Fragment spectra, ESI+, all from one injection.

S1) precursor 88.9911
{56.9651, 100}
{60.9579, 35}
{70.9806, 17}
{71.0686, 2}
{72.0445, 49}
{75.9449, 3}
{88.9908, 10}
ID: Reads as inorganic or metal-containing ion. (p = 0.80). It comes off at 1.6 min.

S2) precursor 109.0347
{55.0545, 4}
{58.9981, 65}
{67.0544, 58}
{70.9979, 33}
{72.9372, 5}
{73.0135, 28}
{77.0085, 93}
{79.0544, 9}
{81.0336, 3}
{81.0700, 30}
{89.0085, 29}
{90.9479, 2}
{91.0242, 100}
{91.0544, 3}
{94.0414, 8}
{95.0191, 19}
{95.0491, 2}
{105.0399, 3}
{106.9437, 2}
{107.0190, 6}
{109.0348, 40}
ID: Probably not a sample metabolite as such: magnesium adduct ion, MgCH9O4+. (p = 0.77). It comes off at 1.6 min.

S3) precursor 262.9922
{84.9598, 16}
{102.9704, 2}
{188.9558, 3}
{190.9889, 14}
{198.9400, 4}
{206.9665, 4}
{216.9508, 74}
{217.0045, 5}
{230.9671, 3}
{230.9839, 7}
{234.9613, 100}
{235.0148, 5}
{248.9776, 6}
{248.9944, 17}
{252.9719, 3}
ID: Reads as inorganic or metal-containing ion. (p = 0.80). It comes off at 1.6 min.

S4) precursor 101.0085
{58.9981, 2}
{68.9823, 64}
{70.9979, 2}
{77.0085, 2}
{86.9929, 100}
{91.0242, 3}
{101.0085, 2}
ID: Probably not a sample metabolite as such: magnesium adduct ion, MgC2H5O3+. (p = 0.76). It comes off at 1.6 min.

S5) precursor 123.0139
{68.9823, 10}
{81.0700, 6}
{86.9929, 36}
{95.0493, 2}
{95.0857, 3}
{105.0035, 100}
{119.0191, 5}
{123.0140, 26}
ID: Probably not a sample metabolite as such: magnesium adduct ion, MgCH7O5+. (p = 0.62). It comes off at 1.6 min.

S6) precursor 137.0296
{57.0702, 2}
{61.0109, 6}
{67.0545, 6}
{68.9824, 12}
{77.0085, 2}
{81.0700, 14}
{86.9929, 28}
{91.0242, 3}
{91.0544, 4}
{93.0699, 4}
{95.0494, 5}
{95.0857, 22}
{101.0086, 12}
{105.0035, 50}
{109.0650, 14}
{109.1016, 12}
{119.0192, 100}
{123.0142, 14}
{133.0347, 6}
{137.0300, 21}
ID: Probably not a sample metabolite as such: magnesium adduct ion, MgC2H9O5+. This scan alone may not settle the call. (p = 0.78). It comes off at 1.6 min.

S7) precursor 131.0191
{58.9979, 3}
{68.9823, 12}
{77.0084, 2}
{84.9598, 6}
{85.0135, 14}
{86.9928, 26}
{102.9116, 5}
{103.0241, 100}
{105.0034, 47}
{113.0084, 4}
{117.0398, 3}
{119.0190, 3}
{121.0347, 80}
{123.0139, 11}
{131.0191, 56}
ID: Probably not a sample metabolite as such: magnesium adduct ion, MgC3H7O4+. (p = 0.56). It comes off at 1.6 min.

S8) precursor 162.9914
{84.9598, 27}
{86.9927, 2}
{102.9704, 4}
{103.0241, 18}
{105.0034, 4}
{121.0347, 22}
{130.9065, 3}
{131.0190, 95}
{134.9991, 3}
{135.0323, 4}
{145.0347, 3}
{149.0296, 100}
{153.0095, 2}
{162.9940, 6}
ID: Probably not a sample metabolite as such: magnesium adduct ion, MgC3H7O4S+. (p = 0.76). It comes off at 1.6 min.

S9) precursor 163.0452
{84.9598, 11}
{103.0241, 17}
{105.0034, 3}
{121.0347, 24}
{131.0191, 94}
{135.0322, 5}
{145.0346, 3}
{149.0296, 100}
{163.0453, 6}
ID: Losses from the precursor: CH4O to 131.0191, C2H2O to 121.0347, C2H4O2 to 103.0241. It comes off at 1.6 min.

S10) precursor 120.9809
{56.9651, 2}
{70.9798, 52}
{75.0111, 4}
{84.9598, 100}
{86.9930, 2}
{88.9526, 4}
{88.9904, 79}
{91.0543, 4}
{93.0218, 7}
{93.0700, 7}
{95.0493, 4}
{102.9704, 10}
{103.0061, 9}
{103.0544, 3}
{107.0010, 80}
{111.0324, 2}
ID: Probably not a sample metabolite as such: calcium adduct ion, CaCH5O4+. (p = 0.77). It comes off at 1.6 min.

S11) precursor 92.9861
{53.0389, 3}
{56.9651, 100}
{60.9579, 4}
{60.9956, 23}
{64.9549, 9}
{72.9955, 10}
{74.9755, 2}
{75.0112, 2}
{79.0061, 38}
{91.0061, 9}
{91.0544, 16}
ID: Losses from the precursor: 2 H2O to 56.9651. It comes off at 1.6 min.

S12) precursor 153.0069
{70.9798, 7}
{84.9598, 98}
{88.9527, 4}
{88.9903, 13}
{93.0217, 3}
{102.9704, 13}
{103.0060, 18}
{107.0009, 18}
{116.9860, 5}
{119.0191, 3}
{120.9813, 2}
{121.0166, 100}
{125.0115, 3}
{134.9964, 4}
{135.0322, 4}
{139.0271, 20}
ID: Losses from the precursor: CH2O2 to 107.0009, CH2O2 + H2O to 88.9903. It comes off at 1.6 min.

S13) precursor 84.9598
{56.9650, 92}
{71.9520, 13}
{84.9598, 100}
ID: Reads as inorganic or metal-containing ion. This scan alone may not settle the call. (p = 0.78). It comes off at 1.6 min.

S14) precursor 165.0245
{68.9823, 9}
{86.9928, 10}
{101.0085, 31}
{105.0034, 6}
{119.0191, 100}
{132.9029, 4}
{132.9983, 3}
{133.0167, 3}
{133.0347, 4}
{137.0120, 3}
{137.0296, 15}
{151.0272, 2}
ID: Probably not a sample metabolite as such: magnesium adduct ion, MgC3H9O6+. (p = 0.92). It comes off at 1.6 min.

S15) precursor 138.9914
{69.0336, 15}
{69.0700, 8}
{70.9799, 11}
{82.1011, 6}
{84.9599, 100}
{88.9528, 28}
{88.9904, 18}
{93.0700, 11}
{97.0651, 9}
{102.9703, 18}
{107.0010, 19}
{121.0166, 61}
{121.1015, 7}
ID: Probably not a sample metabolite as such: calcium adduct ion, CaC2H6NO2Na+. (p = 0.71). It comes off at 1.6 min.

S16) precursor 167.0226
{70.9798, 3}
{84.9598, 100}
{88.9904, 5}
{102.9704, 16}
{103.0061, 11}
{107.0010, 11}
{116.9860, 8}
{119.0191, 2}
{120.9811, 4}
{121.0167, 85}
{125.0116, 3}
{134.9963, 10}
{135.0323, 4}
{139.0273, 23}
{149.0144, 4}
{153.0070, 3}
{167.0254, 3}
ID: Probably not a sample metabolite as such: calcium adduct ion, CaC3H11O5+. (p = 0.93). It comes off at 1.6 min.

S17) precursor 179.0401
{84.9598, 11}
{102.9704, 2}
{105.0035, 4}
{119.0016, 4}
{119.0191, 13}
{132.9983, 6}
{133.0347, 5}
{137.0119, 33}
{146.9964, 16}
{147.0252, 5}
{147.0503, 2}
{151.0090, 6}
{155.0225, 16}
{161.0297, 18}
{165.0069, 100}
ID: Losses from the precursor: H2O to 161.0297, C2H4O2 to 119.0191. It comes off at 1.6 min.

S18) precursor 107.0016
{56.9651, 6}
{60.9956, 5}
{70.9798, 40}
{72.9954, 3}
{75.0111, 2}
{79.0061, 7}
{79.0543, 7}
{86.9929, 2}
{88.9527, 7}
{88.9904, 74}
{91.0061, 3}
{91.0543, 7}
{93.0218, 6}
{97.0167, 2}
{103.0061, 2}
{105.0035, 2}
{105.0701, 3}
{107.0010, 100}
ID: Reads as inorganic or metal-containing ion. This scan alone may not settle the call. (p = 0.78). It comes off at 1.6 min.

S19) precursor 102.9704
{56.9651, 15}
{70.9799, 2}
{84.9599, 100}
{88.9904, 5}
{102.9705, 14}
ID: Reads as inorganic or metal-containing ion. (p = 0.65). It comes off at 1.6 min.

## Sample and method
Mass spectrometer: Q Exactive HF
Study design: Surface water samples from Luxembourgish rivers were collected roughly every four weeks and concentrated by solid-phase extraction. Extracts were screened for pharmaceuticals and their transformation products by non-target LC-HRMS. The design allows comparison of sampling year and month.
Material: river surface water
Method: LC-HRMS Q Exactive HF, positive mode
Extract: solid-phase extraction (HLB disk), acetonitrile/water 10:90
Setting: river, Luxembourg monitoring
Project: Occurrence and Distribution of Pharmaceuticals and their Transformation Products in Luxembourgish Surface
